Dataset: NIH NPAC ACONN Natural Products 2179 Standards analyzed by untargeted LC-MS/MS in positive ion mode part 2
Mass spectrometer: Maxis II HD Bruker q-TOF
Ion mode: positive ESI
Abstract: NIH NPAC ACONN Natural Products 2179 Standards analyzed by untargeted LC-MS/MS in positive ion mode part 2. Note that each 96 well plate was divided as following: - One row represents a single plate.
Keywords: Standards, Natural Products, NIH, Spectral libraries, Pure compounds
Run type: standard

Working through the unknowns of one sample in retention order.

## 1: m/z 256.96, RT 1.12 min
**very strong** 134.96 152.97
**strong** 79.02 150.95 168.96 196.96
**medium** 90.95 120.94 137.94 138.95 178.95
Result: Reads as inorganic or metal-containing ion. (p = 0.80)

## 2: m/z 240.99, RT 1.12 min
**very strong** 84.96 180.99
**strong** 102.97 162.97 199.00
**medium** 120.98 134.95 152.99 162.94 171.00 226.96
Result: Reads as inorganic or metal-containing ion. (p = 0.80)

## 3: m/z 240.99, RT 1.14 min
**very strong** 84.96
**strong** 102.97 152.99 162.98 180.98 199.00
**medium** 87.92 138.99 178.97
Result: Reads as inorganic or metal-containing ion. (p = 0.80)

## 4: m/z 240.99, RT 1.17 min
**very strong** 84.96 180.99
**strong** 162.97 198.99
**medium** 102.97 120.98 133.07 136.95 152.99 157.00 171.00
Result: Reads as inorganic or metal-containing ion. (p = 0.80)

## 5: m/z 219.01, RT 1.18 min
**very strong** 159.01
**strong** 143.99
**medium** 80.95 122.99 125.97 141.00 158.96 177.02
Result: Reads as inorganic or metal-containing ion. This scan alone may not settle the call. (p = 0.73)

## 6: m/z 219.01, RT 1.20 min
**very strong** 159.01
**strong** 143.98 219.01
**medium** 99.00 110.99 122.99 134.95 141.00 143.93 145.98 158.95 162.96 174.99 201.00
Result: Reads as inorganic or metal-containing ion. This scan alone may not settle the call. (p = 0.64)

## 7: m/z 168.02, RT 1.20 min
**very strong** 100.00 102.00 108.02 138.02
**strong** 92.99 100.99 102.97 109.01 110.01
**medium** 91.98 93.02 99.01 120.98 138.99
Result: Likely magnesium adduct ion: MgC5H8N2OS+. (p = 0.67)

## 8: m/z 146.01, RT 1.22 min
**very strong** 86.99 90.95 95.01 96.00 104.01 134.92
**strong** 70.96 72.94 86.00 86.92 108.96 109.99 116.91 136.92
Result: Reads as inorganic or metal-containing ion. This scan alone may not settle the call. (p = 0.73)

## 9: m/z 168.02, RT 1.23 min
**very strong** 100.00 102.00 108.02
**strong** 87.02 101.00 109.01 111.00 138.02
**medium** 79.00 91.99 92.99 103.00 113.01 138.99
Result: Likely magnesium adduct ion: MgC5H8N2OS+. (p = 0.67)

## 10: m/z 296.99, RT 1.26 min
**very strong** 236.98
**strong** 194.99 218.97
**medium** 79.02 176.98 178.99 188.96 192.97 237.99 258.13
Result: Reads as inorganic or metal-containing ion. (p = 0.80)

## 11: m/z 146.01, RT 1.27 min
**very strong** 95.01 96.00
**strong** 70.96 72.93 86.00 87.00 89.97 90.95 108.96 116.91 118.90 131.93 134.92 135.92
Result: Reads as inorganic or metal-containing ion. This scan alone may not settle the call. (p = 0.76)

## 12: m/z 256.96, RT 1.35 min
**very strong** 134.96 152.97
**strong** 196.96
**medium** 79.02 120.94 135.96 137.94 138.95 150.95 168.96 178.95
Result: Reads as inorganic or metal-containing ion. (p = 0.80)

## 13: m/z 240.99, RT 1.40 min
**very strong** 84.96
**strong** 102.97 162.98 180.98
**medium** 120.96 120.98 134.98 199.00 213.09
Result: Reads as inorganic or metal-containing ion. (p = 0.80)

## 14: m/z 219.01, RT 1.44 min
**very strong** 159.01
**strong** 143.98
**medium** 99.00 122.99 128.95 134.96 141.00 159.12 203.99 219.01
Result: Reads as inorganic or metal-containing ion. This scan alone may not settle the call. (p = 0.66)

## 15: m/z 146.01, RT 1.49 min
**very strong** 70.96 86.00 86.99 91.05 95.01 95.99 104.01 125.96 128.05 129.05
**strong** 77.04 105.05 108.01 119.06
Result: Reads as inorganic or metal-containing ion. This scan alone may not settle the call. (p = 0.73)

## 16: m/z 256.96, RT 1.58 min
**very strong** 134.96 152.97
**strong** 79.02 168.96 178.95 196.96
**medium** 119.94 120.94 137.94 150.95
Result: Reads as inorganic or metal-containing ion. (p = 0.80)

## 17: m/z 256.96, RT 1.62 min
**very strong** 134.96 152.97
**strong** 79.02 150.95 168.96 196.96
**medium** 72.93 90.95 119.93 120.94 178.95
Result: Reads as inorganic or metal-containing ion. (p = 0.80)

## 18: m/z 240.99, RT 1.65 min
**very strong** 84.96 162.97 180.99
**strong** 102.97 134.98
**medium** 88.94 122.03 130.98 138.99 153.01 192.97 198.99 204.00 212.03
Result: Reads as inorganic or metal-containing ion. (p = 0.80)

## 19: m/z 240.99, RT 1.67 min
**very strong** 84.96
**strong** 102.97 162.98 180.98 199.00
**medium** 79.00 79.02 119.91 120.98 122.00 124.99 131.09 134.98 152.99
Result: Reads as inorganic or metal-containing ion. (p = 0.80)

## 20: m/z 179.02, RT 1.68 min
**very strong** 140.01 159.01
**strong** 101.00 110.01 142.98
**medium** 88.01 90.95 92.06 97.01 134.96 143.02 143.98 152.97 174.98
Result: Best ion formula, uncertain: C4H12NaO2S2+. This scan alone may not settle the call.

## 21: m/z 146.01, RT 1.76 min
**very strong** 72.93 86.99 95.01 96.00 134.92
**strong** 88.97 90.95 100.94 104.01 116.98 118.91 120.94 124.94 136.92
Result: Reads as inorganic or metal-containing ion. This scan alone may not settle the call. (p = 0.77)

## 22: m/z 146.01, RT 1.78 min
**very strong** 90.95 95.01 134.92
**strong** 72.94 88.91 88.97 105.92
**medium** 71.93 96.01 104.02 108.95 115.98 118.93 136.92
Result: Reads as inorganic or metal-containing ion. This scan alone may not settle the call. (p = 0.74)

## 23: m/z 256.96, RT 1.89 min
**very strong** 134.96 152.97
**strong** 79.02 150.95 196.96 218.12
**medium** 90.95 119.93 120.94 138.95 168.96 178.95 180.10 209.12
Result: Reads as inorganic or metal-containing ion. (p = 0.80)

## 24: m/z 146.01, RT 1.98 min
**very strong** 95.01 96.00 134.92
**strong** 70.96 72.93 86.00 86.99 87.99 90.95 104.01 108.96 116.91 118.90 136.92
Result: Reads as inorganic or metal-containing ion. This scan alone may not settle the call. (p = 0.73)

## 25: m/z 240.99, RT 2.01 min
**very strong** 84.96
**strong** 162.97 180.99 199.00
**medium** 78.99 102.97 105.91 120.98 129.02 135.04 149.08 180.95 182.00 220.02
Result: Reads as inorganic or metal-containing ion. (p = 0.80)

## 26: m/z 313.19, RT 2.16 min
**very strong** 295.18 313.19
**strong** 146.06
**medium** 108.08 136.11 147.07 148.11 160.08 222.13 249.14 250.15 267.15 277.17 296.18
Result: Best ion formula, uncertain: C19H25N2O2+. (p = 0.69)

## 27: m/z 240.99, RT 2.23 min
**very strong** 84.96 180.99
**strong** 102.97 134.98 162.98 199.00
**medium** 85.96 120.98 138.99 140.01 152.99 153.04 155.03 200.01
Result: Reads as inorganic or metal-containing ion. (p = 0.80)

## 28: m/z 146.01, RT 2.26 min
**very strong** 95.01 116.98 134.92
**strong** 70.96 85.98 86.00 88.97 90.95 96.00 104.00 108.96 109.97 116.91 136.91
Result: Reads as inorganic or metal-containing ion. This scan alone may not settle the call. (p = 0.68)

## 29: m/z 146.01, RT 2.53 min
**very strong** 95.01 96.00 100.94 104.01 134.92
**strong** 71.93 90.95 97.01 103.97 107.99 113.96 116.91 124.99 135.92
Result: Reads as inorganic or metal-containing ion. This scan alone may not settle the call. (p = 0.70)
